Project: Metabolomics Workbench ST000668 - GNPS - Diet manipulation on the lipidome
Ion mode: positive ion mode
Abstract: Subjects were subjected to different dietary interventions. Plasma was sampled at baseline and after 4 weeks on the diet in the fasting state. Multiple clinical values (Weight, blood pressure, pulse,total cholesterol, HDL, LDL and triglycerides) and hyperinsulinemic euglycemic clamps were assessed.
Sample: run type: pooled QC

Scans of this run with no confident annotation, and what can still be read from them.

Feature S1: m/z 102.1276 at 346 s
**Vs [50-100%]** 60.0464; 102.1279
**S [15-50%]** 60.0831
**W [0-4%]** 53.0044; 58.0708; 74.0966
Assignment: Tentative composition C6H16N+. Much of the strong signal is not assigned to this ion.

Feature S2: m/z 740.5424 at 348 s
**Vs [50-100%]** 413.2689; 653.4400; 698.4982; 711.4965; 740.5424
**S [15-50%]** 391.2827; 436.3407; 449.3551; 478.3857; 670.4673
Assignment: Mass differences fit C3H6 to 698.4982. No confident formula. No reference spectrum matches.

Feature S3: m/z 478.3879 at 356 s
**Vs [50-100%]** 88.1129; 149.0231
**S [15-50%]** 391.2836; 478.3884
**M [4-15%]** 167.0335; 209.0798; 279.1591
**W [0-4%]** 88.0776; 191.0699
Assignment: Tentative composition C29H52NO4+. Estimated probability 0.83.
Annotated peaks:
88.1129 = C5H14N+
149.0231 = C8H5O3+
167.0335 = C8H7O4+
209.0798 = C11H13O4+
279.1591 = C16H23O4+
391.2836 = C24H39O4+
478.3884 = C29H52NO4+ precursor

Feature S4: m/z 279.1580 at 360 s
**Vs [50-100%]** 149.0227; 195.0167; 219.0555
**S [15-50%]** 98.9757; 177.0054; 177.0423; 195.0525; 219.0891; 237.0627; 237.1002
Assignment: C16H23O4+; most likely C16H22O4 as [M+H]+. No structure assigned. Much of the strong signal is not assigned to this ion.

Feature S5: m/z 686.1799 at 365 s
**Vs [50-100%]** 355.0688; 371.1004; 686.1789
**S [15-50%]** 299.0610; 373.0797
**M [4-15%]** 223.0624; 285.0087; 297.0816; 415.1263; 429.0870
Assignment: Reads as siloxane background ion. This scan alone may not settle the call. Estimated probability 0.93.

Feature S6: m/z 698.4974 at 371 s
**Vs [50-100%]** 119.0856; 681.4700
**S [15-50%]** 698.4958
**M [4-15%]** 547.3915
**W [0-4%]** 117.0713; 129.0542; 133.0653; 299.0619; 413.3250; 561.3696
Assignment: Tentative composition C42H68NO7+. Estimated probability 0.58.
Structure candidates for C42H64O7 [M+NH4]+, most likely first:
CCCCCCCCCCCCCCCCCC(=O)OCC(O)C1OC(c2ccc(C)c(C)c2)OC2COC(c3ccc(C)c(C)c3)OC21: 14%
not listed: 86%
Annotated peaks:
119.0856 = C9H11+
681.4700 = C42H65O7+
698.4958 = C42H68NO7+ precursor

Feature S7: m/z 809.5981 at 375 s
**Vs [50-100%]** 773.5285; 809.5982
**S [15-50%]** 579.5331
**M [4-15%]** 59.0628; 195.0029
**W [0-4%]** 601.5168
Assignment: Tentative composition C42H86N2O10P+. Much of the strong signal is not assigned to this ion.

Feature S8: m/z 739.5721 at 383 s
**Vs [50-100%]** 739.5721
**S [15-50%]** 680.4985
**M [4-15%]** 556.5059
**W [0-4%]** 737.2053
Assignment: C40H81N2NaO6P+; most likely C40H81N2O6P as [M+Na]+. No structure assigned. Likely class: Sphingolipids. Estimated probability 0.89.
Annotated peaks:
680.4985 = C37H72NNaO6P+
739.5721 = C40H81N2NaO6P+ precursor

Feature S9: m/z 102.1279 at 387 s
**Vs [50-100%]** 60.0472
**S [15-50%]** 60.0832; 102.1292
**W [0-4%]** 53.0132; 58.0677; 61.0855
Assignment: Tentative composition C6H16N+. Much of the strong signal is not assigned to this ion.

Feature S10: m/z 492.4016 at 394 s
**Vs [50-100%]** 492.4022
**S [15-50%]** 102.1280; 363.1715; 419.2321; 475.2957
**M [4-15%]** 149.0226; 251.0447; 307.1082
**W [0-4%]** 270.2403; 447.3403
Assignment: Low-mass fragments fit 102.1280 C6H16N+. No confident formula. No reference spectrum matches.

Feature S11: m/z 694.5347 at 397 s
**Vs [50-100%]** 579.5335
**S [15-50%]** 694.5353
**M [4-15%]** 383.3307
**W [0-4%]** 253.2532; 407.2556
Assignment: The ion is C37H77NO8P+.

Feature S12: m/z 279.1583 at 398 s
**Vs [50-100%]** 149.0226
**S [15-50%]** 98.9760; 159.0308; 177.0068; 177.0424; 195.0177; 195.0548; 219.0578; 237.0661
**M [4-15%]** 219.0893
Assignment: C16H23O4+; most likely C16H22O4 as [M+H]+. No structure assigned. Much of the strong signal is not assigned to this ion.

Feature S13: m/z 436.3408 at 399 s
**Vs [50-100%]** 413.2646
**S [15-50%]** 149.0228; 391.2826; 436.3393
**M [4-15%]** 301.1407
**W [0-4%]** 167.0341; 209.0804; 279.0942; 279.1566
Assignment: Tentative composition C26H46NO4+. This scan alone may not settle the call. Much of the strong signal is not assigned to this ion.

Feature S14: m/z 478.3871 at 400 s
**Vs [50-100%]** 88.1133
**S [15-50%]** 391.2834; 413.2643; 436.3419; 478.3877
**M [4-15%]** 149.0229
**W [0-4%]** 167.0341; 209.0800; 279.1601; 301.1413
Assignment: Tentative composition C29H52NO4+. This scan alone may not settle the call.

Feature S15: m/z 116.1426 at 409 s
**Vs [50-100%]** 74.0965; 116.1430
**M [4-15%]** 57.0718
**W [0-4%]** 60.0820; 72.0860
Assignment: C7H18N+; most likely C7H17N as [M+H]+. No structure assigned. Likely class: Organonitrogen compounds. Estimated probability 0.89.
Structure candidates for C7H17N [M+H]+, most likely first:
Butylisopropylamine, CCCCNC(C)C: 9%
methanidyl(dipropyl)azanium, [CH2-][NH+](CCC)CCC: 3%
not listed: 88%
Annotated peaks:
74.0965 = C4H12N+
116.1430 = C7H18N+ precursor

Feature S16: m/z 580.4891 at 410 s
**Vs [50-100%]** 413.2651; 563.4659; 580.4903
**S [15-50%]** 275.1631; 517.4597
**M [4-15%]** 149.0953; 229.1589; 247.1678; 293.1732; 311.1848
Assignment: C35H66NO5+; most likely C35H62O5 as [M+NH4]+. No structure assigned. Estimated probability 0.83.
Annotated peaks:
149.0953 = C10H13O+
229.1589 = C16H21O+
247.1678 = C16H23O2+
275.1631 = C17H23O3+
293.1732 = C17H25O4+
311.1848 = C17H27O5+
517.4597 = C34H61O3+
563.4659 = C35H63O5+
580.4903 = C35H66NO5+ precursor

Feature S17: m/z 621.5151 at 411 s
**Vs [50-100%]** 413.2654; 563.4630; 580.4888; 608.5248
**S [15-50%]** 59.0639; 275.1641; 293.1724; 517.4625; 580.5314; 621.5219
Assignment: Tentative composition C37H69N2O5+. This ion alone may not settle the call.

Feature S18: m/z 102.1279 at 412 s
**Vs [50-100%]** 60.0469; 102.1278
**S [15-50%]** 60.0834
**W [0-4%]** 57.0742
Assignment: Tentative composition C6H16N+. Much of the strong signal is not assigned to this ion.

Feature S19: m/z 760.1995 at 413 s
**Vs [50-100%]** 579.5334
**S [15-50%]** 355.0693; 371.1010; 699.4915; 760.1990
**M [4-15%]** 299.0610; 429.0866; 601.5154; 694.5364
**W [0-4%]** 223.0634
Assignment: Reads as siloxane background ion. This scan alone may not settle the call. Estimated probability 0.93.

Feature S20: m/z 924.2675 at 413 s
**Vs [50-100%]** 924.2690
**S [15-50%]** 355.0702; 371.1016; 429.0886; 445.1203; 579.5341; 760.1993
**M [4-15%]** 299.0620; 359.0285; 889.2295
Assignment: Reads as siloxane background ion. Estimated probability 0.95.

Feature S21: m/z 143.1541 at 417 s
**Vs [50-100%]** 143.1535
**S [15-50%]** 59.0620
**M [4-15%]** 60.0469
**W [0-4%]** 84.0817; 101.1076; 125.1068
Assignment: C8H19N2+; most likely C8H18N2 as [M+H]+. No structure assigned.

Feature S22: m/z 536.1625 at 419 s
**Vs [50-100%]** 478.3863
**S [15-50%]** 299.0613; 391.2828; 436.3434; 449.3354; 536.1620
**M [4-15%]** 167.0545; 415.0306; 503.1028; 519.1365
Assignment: Reads as siloxane background ion. This scan alone may not settle the call. Estimated probability 0.92.

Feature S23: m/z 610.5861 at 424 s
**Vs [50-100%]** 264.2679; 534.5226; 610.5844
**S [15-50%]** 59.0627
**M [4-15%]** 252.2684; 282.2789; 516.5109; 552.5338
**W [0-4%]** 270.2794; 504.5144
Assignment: Reads as inorganic or metal-containing ion. This scan alone may not settle the call. Estimated probability 0.77.

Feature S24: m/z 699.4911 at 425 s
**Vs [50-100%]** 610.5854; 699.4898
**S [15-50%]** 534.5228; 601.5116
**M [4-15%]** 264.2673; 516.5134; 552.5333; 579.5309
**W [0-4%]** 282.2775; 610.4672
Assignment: Tentative composition C37H73NaO8P+. This ion alone may not settle the call.

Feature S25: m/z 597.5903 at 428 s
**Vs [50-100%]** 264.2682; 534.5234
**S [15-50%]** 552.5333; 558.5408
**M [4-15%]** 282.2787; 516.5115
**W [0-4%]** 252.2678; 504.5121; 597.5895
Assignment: Probably Cer 37:1;O2, C37H73NO3, as [M+NH4]+. Estimated probability 0.81.
Annotated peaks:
264.2682 = C18H34N+
282.2787 = C18H36NO+
516.5115 = C35H66NO+
534.5234 = C35H68NO2+
552.5333 = C35H70NO3+
597.5895 = C37H77N2O3+ precursor

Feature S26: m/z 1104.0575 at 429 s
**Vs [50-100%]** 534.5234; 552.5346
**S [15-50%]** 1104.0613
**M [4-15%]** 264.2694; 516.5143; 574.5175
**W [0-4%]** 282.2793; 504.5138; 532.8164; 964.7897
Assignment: Tentative composition C70H139N2O6+. Much of the strong signal is not assigned to this ion.

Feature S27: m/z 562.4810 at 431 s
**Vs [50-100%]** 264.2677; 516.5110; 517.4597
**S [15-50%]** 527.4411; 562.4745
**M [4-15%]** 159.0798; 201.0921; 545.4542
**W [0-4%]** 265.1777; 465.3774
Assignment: Tentative composition C35H64NO4+. Estimated probability 0.54.
Annotated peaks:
159.0798 = C11H11O+
201.0921 = C13H13O2+
264.2677 = C18H34N+
517.4597 = C34H61O3+
545.4542 = C35H61O4+

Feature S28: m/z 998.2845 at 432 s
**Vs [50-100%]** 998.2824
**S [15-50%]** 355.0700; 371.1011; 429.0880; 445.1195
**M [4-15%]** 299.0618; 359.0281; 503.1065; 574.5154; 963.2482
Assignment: Reads as siloxane background ion. Estimated probability 0.95.

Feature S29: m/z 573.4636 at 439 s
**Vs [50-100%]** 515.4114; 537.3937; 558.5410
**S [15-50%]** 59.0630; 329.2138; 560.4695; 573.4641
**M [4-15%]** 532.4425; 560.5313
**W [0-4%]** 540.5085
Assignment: The ion is C35H66KO3+. This ion alone may not settle the call. Much of the strong signal is not assigned to this ion.

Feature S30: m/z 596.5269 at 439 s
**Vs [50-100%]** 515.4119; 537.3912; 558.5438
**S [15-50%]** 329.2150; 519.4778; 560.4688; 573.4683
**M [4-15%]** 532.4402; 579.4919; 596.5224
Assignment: Tentative composition C36H70NO5+. This scan alone may not settle the call. Much of the strong signal is not assigned to this ion.

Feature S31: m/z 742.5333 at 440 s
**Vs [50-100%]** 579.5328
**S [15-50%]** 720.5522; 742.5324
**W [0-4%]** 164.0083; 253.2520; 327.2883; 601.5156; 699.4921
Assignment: Probably PE 34:0, C39H78NO8P, as [M+Na]+. This ion alone may not settle the call. Estimated probability 0.79.

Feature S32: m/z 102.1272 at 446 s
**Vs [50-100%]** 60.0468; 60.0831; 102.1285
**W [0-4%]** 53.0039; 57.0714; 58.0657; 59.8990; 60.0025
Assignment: Tentative composition C6H16N+. Much of the strong signal is not assigned to this ion.

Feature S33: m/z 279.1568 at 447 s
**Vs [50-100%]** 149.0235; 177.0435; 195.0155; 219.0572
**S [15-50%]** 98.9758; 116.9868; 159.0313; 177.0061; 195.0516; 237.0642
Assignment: C16H23O4+; most likely C16H22O4 as [M+H]+. No structure assigned. Much of the strong signal is not assigned to this ion.

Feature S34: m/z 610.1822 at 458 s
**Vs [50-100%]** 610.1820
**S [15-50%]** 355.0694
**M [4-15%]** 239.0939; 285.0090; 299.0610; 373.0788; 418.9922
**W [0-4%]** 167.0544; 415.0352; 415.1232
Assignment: Reads as siloxane background ion. Estimated probability 0.95.
